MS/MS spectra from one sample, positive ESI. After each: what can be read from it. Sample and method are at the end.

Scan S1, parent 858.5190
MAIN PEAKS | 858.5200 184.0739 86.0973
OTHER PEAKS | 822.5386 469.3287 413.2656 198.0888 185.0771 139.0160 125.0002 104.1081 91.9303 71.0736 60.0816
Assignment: Low-mass fragments fit 86.0973 C5H12N+, 60.0816 C3H10N+. No formula scored well. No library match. RT 9.9 min.

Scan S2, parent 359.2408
MAIN PEAKS | 359.2412 [precursor]
OTHER PEAKS | 341.3045 143.0959 109.1019 [C8H13+] 102.1287 95.0865 [C7H11+] 91.9324 85.1020 [C6H13+] 71.0862 [C5H11+] 59.0613 57.0706 [C4H9+] 54.9141
Assignment: C17H36NaO6+; most likely C17H36O6 as [M+Na]+. No structure assigned. Class: Organooxygen compounds. Another ion of the same compound would help confirm this. RT 9.9 min.

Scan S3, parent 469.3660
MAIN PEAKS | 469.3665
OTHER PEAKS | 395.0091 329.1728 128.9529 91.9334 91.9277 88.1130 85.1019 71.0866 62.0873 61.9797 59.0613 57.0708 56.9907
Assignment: Best ion formula, uncertain: C31H49O3+. The call may need more than this one scan. RT 9.9 min.

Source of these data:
Species: Homo sapiens
Acquired on: Q-Exactive
Preparation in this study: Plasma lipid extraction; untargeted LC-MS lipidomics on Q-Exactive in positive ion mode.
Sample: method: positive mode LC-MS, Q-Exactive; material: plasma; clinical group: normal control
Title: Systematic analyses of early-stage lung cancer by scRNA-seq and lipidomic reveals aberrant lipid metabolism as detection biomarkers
